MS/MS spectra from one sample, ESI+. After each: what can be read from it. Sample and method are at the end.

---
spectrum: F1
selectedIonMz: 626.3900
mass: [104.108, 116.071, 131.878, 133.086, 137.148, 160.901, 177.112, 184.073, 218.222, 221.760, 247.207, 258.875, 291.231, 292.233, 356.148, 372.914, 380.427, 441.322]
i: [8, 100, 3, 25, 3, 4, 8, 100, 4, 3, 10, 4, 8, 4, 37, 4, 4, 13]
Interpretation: Low-mass fragments fit 116.071 C5H10NO2+, 104.108 C5H14NO+. Formula candidates: C33H56NO10+ (score 0.24, explains 76%). Eluted at 892 s.

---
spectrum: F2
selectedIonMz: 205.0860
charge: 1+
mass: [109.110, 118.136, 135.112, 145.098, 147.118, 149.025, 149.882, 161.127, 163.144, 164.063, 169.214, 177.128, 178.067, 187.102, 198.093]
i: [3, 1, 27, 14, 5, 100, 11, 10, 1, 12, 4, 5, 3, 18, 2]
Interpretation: Neutral losses: C4H8 to 149.025. Tentative composition C12H13O3+. A better scan would help confirm this. Eluted at 890 s.

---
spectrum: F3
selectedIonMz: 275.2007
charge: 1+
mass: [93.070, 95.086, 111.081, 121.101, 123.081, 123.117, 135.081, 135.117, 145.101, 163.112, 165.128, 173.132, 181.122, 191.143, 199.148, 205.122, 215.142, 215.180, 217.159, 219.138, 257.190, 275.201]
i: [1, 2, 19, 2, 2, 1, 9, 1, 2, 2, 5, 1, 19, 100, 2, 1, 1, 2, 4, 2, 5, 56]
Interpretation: Fragments: 191.143 C13H19O+, 111.081 C7H11O+. C18H27O2+; most likely C18H26O2 as [M+H]+. No structure assigned. Eluted at 839 s.
Chance of each structure for C18H26O2 [M+H]+: CC(=O)C=CC=C(C)C=CC12OC1(C)CCCC2(C)C 25% | CC(=O)CCC=C(C)C=CC1C(C)=CC(=O)CC1(C)C 3% | CC(=O)C=CCC(C)C=CC1=C(C)C(=O)CCC1(C)C (in silico) 3% | other 69%

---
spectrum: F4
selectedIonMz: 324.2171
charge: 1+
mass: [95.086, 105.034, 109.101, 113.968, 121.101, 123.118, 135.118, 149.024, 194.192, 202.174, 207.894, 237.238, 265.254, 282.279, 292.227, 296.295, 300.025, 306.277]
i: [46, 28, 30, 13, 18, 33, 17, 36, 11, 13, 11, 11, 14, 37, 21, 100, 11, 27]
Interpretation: Assigned ions: 149.024 C8H5O3+, 123.118 C9H15+, 109.101 C8H13+, 95.086 C7H11+. Tentative composition C18H30NO4+. Eluted at 884 s.

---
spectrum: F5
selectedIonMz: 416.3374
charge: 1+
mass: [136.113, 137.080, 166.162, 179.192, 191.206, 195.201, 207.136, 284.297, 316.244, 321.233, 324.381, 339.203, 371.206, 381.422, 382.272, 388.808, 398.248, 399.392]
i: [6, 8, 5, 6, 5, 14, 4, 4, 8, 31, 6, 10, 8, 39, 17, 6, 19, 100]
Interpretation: Tentative composition C23H46NO5+. A better scan would help confirm this. Some main peaks are unassigned, so the spectrum may be mixed. Eluted at 824 s.

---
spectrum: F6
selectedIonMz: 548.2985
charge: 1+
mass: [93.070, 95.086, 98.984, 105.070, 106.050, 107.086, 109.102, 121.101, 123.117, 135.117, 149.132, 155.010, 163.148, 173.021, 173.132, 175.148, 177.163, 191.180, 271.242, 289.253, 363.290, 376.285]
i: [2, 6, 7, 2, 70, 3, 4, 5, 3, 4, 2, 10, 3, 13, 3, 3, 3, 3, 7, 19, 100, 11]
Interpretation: Assigned ions: 376.285 C23H38NO3+, 363.290 C23H39O3+, 289.253 C20H33O+, 173.021 C3H10O6P+, 155.010 C3H8O5P+, 106.050 C3H8NO3+. C26H47NO9P+; most likely C26H46NO9P as [M+H]+. No structure assigned. Class: Glycerophospholipids. Eluted at 871 s.

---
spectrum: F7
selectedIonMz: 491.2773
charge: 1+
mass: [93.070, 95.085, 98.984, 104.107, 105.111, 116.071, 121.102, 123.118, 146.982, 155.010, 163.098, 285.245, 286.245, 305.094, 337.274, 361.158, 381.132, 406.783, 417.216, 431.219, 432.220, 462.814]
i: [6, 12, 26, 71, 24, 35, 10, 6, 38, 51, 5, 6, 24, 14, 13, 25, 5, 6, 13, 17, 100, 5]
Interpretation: Low-mass fragments fit 123.118 C9H15+, 121.102 C9H13+, 116.071 C5H10NO2+, 104.107 C5H14NO+, 95.085 C7H11+, 93.070 C7H9+. Often a marker: 104.107 (choline); isomers are possible. Eluted at 837 s.

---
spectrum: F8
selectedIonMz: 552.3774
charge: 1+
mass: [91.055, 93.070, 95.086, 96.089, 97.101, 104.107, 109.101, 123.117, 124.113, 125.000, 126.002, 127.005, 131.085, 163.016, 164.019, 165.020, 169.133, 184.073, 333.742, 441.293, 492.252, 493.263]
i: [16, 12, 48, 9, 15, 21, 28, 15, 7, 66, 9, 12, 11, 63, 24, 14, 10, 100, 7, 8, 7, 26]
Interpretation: Low-mass fragments fit 124.113 C8H14N+, 123.117 C9H15+, 109.101 C8H13+, 104.107 C5H14NO+, 97.101 C7H13+, 95.086 C7H11+, 93.070 C7H9+, 91.055 C7H7+. Often a marker: 104.107 (choline), 91.055 (benzyl or tropylium); isomers are possible. Eluted at 891 s.

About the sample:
Source: Mus musculus; MERS coronavirus
MS platform: LTQ Orbitrap Velos
Run details: material: lung; method: lipidomics LC-MS/MS positive mode, LTQ Orbitrap Velos, HSS T3; time: day 2; treatment: icMERS-CoV MA1 infection, 5x10^4 pfu; dose: 5x10^4 pfu; strain: C57BL/6J-hDPP4
Study: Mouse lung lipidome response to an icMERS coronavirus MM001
